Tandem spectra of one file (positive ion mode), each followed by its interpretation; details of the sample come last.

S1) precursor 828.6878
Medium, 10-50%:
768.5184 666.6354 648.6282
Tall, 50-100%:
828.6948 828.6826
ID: Best ion formula, uncertain: C48H94NO9+. Retention time: 13.9 min.
Annotated peaks: 648.6282 C42H82NO3+ loss of C6H12O6; 666.6354 C42H84NO4+ loss of C6H10O5; 828.6826 C48H94NO9+ precursor; 828.6948 C48H94NO9+ precursor

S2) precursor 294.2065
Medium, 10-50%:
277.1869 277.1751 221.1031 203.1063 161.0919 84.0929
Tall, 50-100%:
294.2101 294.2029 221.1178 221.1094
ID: Best ion formula, uncertain: C17H28NO3+. Retention time: 1.4 min.

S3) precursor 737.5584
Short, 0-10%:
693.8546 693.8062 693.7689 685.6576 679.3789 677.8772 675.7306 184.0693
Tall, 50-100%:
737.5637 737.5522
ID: Best ion formula, uncertain: C42H78N2O6P+. Retention time: 7.2 min.

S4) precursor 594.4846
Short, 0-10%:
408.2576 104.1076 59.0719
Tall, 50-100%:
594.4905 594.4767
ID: Tentatively the lipid LPC O-24:0 (C32H68NO6P, [M+H]+). Retention time: 7.8 min.
Annotated peaks: 104.1076 C5H14NO+; 594.4905 C32H69NO6P+ precursor

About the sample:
Source: Homo sapiens
Preparation in this study: Plasma lipid extraction; UPLC (ACQUITY H-Class) coupled to TripleTOF 5600 mass spectrometer.
This injection: material: plasma
Project: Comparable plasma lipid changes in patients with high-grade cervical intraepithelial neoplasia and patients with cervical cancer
Tags: Cervical cancer, Lipid metabolism
MassIVE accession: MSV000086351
